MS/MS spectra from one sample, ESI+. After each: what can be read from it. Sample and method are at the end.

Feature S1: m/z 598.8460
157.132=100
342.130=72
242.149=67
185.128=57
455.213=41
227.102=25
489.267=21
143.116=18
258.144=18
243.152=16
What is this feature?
Unassigned. Observed at 4.5 min.

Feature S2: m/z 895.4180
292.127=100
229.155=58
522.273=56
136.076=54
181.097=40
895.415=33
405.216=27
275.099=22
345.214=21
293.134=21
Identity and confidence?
Small ions: 136.076 C8H10NO+. Observed at 4.5 min.

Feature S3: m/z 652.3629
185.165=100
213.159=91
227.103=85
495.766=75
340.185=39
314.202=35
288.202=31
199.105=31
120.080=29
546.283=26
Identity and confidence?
Unassigned. Observed at 4.7 min.

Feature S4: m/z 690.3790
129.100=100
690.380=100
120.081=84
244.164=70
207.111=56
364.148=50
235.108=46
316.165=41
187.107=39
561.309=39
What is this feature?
No confident match or formula. Observed at 4.7 min.

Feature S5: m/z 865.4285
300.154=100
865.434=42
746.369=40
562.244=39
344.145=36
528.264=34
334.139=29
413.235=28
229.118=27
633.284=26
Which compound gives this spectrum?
No confident match or formula. Observed at 4.7 min.

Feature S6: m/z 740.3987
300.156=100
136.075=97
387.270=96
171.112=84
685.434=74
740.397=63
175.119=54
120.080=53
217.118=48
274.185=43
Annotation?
Unknown. Observed at 4.7 min.

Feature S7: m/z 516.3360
233.149=100 C10H21N2O4+
215.139=99 C10H19N2O3+
171.112=94 C8H15N2O2+
143.117=86 C7H15N2O+
187.143=53 C9H19N2O2+
328.223=46 C16H30N3O4+ (loss of C8H16N2O3)
337.250=43
462.268=36
126.023=33
284.196=33 C14H26N3O3+
Best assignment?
Tentative composition C24H46N5O7+. This scan alone may not settle the call. Confidence 0.77. Observed at 4.8 min.

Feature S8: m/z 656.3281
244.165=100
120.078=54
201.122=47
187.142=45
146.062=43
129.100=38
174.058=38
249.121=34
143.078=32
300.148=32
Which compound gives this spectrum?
Unknown. Observed at 4.9 min.

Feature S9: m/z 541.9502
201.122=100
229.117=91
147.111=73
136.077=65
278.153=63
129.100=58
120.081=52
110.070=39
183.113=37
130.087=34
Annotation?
Small ions: 147.111 C6H15N2O2+, 130.087 C6H12NO2+. Observed at 4.9 min.

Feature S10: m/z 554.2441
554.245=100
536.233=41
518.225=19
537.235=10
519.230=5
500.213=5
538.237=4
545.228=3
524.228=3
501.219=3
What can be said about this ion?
Losses from the precursor: H2O to 536.233, 2 H2O to 518.225, 3 H2O to 500.213. Tentative formulas, best first: C23H40NO14+ 0.36. Observed at 5.0 min.

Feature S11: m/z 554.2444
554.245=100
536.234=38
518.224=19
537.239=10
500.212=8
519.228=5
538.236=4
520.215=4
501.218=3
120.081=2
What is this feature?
Losses from the precursor: H2O to 536.234, 2 H2O to 518.224, 3 H2O to 500.212. Tentative formulas, best first: C27H37N3NaO8+ 0.20. Observed at 5.0 min.

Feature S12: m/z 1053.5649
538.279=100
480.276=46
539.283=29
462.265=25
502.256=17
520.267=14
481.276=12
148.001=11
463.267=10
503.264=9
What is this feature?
Composition C52H90N2NaO14S2+; not identified further. Some main peaks are unassigned, so the spectrum may be mixed. Observed at 5.0 min.

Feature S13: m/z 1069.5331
997.490=100 C48H82KN2O13S2+ (loss of C4H8O)
500.212=67
518.220=56
538.275=55
998.495=48
979.480=45 C48H80KN2O12S2+ (loss of C4H10O2)
480.273=38
1015.488=33
536.234=30
1016.508=26
What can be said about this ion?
Tentative composition C52H90KN2O14S2+. Another ion of the same compound would help confirm this. Confidence 0.68. Observed at 5.1 min.

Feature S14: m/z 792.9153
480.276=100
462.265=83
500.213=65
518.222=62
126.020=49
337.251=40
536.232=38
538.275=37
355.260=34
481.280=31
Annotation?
Not annotated. Observed at 5.1 min.

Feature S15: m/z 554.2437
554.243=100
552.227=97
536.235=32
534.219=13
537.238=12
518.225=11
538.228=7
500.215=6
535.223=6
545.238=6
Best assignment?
Losses from the precursor: H2O to 536.235, 2 H2O to 518.225. Tentative formulas, best first: C23H40NO14+ 0.64. If right, neutral C23H39NO14, [M+H]+. Assuming C23H40NO14+: peaks explained: 536.235 C23H38NO13+, 518.225 C23H36NO12+, 500.215 C23H34NO11+. Observed at 5.2 min.

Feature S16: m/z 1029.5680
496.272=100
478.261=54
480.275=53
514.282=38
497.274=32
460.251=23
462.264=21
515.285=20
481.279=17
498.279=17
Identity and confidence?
Tentative composition C52H87N2O14S2+. The selected precursor is its M+2 isotope peak. Confidence 0.60. Observed at 5.2 min.

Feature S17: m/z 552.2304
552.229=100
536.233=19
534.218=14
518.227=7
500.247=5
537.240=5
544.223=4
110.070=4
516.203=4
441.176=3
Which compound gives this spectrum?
Losses from the precursor: H2O to 534.218. Observed at 5.3 min.

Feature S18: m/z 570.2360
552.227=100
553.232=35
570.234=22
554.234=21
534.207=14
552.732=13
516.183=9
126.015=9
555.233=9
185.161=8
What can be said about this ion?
Losses from the precursor: H2O to 552.227. Observed at 5.3 min.

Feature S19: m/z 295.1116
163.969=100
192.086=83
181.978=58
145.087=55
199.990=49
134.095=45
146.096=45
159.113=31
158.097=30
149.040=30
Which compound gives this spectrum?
Tentative composition C14H19N2O3S+. This scan alone may not settle the call. Observed at 5.3 min.

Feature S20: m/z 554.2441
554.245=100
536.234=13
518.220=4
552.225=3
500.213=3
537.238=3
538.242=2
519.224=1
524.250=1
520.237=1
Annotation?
Losses from the precursor: H2O to 536.234, 2 H2O to 518.220, 3 H2O to 500.213. Tentative formulas, best first: C30H34F2N3O5+ 0.17; C27H35F3N3O6+ 0.11. Observed at 5.6 min.

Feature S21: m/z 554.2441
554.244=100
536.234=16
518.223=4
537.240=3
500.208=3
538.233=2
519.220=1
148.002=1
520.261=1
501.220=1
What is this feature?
Losses from the precursor: H2O to 536.234, 2 H2O to 518.223. Observed at 5.7 min.

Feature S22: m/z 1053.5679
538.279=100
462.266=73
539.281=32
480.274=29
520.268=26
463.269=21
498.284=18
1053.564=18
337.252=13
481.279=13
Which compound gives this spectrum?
Composition C52H90N2NaO14S2+; not identified further. Observed at 5.7 min.

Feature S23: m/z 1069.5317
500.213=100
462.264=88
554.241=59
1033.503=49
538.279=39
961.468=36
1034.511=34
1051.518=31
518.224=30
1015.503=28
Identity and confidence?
Losses from the precursor: H2O to 1051.518, 3 H2O to 1015.503. Observed at 5.7 min.

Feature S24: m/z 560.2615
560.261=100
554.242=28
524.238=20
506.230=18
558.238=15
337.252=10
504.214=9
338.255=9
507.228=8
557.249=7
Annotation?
Losses from the precursor: 2 H2O to 524.238, 3 H2O to 506.230. Observed at 5.8 min.

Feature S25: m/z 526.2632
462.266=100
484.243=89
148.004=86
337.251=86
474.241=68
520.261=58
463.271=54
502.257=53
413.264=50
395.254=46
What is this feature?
No confident match or formula. Observed at 5.8 min.

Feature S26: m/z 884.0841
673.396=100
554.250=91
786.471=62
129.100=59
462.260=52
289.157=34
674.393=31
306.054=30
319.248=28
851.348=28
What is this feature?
No annotation. Observed at 6.0 min.

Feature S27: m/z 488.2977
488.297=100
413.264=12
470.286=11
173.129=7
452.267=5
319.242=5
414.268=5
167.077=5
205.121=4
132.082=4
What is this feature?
[M+Na]+ of C26H43NO6; a weak lead is glycocholic acid, CC(CCC(=O)NCC(=O)O)C1CCC2C3C(O)CC4CC(O)CCC4(C)C3CC(O)C12C or something close to it. Observed at 6.2 min.

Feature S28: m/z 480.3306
337.252=100 C24H33O+ (loss of C3H13NO5)
426.298=98 C27H40NO3+ (loss of 3 H2O)
464.283=76
427.302=66 C24H43O6+ (loss of C3H3N)
319.240=60 C24H31+ (loss of C3H15NO6)
201.163=45 C15H21+
208.063=42
147.116=39 C11H15+
126.020=39
172.094=37
Identity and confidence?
Likely Ala-CA, CC(NC(=O)CCC(C)C1CCC2C3C(O)CC4CC(O)CCC4(C)C3CC(O)C12C)C(=O)O or a close isomer (C27H45NO6, [M+H]+). Class: Steroids and steroid derivatives. Confidence 0.78. Observed at 6.4 min.
Structure candidates for C27H45NO6 [M+H]+, most likely first: 0.06 Ala-CA, CC(NC(=O)CCC(C)C1CCC2C3C(O)CC4CC(O)CCC4(C)C3CC(O)C12C)C(=O)O; 0.04 CC(CCC(=O)NCCC(=O)O)C1CCC2C3C(O)CC4CC(O)CCC4(C)C3CC(O)C12C; 0.90 other

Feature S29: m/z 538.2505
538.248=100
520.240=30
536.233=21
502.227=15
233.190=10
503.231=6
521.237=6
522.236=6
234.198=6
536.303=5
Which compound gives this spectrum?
Losses from the precursor: H2O to 520.240, 2 H2O to 502.227. Observed at 6.4 min.

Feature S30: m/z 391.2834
355.260=100 C24H35O2+ (loss of 2 H2O)
159.116=77 C12H15+
173.130=47
213.163=44 C16H21+ (loss of C8H18O4)
337.256=44
145.102=36 C11H13+
105.069=35 C8H9+
161.133=35 C12H17+
199.149=31
356.263=29
Annotation?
C24H39O4+; most likely C24H38O4 as [M+H]+. No structure assigned. Class: Steroids and steroid derivatives. Confidence 0.77. Observed at 6.5 min.
Structure candidates, most likely first: 0.16 CC(CCC(=O)O)C1CCC2C3CC(=O)C4CC(O)CCC4(C)C3CCC12C as [M+H]+; 0.06 3beta,7beta-Dihydroxychol-5-en-24-oic Acid, CC(CCC(=O)O)C1CCC2C3C(O)C=C4CC(O)CCC4(C)C3CCC12C as [M+H]+; 0.04 Muricholic acid, CC(CCC(=O)O)C1CCC2C3C(O)C(O)C4CC(O)CCC4(C)C3CCC12C as [M+H-H2O]+; 0.04 12alpha-hydroxy-3-oxo-5beta-cholan-24-oate, CC(CCC(=O)O)C1CCC2C3CCC4CC(=O)CCC4(C)C3CC(O)C12C as [M+H]+; 0.70 other

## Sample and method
Species: Mus musculus
Mass spectrometer: maXis
Preparation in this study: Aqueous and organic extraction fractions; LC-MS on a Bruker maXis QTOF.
Extract: aqueous
Title: Mouse dataset
MassIVE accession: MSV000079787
